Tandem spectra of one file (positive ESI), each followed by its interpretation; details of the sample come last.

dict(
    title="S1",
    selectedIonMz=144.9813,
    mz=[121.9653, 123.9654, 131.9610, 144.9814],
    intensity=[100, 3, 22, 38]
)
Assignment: Reads as inorganic or metal-containing ion. RT = 606 s

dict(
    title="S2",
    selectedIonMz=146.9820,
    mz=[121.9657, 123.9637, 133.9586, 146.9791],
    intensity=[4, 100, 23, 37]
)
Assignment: Reads as inorganic or metal-containing ion. RT = 622 s

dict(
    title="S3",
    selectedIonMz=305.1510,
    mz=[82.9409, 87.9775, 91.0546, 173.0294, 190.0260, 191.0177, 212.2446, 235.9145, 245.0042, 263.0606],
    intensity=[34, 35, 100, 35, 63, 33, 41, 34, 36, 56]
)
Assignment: Low-mass fragments fit 91.0546 C7H7+. Possible markers: 91.0546 (benzyl or tropylium). No confident formula. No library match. RT = 614 s

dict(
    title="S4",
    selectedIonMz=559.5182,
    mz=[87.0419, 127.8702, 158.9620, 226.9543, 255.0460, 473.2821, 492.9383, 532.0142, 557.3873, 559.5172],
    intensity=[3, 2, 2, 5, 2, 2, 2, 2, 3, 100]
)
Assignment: Ion formula probably C34H68N2NaO2+. This ion alone may not settle the call. RT = 630 s

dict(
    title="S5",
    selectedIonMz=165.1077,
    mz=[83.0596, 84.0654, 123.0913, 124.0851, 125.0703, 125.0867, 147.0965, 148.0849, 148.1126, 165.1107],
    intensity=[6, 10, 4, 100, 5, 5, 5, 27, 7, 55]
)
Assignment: No confident formula. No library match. RT = 617 s

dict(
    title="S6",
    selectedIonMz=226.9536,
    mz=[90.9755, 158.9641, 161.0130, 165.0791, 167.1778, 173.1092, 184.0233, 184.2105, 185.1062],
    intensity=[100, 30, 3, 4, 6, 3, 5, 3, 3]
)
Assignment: Likely salt cluster ion: C3HO4F3Na3+. RT = 608 s

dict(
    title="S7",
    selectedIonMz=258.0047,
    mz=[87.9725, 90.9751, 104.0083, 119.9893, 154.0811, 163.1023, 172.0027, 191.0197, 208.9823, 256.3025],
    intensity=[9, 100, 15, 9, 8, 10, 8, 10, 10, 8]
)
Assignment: Reads as inorganic or metal-containing ion. RT = 611 s

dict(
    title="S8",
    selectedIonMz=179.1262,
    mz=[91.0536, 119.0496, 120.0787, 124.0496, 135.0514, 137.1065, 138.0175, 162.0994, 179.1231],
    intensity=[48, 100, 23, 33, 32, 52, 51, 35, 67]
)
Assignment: Ion formula probably C11H16NO+. The selected precursor is its M+1 isotope peak. RT = 598 s

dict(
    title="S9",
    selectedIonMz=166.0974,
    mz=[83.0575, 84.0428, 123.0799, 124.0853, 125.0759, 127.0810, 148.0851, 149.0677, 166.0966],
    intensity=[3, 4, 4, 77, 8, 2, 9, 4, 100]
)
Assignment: Composition C8H12N3O+; not identified further. A better scan would help confirm this. RT = 610 s

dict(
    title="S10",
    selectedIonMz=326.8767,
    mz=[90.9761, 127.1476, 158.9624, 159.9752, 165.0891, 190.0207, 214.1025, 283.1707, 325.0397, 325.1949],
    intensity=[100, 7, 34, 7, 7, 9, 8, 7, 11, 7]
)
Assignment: Likely salt cluster ion: C2H4O4Cl2F3Na3K+. A better scan would help confirm this. RT = 609 s

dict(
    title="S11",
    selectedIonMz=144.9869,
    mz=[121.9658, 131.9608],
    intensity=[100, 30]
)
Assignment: Reads as inorganic or metal-containing ion. RT = 627 s

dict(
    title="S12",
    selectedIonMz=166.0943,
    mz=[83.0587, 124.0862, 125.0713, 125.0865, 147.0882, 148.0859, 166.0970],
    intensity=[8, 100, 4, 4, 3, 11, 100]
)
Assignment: Low-mass fragments fit 124.0862 C6H10N3+. No confident formula. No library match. RT = 618 s

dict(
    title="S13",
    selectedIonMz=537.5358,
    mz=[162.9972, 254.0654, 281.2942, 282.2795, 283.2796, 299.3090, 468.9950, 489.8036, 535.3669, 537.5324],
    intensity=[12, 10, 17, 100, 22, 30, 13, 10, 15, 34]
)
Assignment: C34H69N2O2+; most likely C34H68N2O2 as [M+H]+. No structure assigned. Likely class: Fatty Acyls. RT = 630 s.
Possible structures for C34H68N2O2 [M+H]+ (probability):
- N-[2-(hexadecanoylamino)ethyl]hexadecanamide, CCCCCCCCCCCCCCCC(=O)NCCNC(=O)CCCCCCCCCCCCCCC, p=0.38
- 2-hexyl-N-[2-(2-hexyldecanoylamino)ethyl]decanamide, CCCCCCCCC(CCCCCC)C(=O)NCCNC(=O)C(CCCCCC)CCCCCCCC, p=0.04
- none of these, p=0.58
Annotated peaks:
- 537.5324 C34H69N2O2+ precursor
- 282.2795 C18H36NO+
- 281.2942 C18H37N2+

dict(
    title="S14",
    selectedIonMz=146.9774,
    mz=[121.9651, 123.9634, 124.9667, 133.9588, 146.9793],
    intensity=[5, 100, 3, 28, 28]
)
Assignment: Reads as inorganic or metal-containing ion. RT = 626 s

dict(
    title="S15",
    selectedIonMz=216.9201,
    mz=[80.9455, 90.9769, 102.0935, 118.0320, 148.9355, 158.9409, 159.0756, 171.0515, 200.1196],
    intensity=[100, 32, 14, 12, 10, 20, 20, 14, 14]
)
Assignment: Reads as inorganic or metal-containing ion. A better scan would help confirm this. RT = 601 s

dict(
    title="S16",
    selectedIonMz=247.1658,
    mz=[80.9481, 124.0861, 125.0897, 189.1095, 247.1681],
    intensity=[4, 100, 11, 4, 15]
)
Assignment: Composition C12H19N6+; not identified further. A better scan would help confirm this. RT = 595 s.
Annotated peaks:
- 247.1681 C12H19N6+ precursor
- 124.0861 C6H10N3+

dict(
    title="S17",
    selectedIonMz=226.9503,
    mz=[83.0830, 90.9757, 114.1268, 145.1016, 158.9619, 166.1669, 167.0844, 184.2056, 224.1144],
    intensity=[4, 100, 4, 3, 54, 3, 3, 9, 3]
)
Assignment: Likely salt cluster ion: C3H3O6Na4+. A better scan would help confirm this. RT = 609 s

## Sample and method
MS platform: maXis
Study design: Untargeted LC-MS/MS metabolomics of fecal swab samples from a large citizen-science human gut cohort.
Run type: blank
Dataset: AmericanGut3K dataset
Tags: Fecal
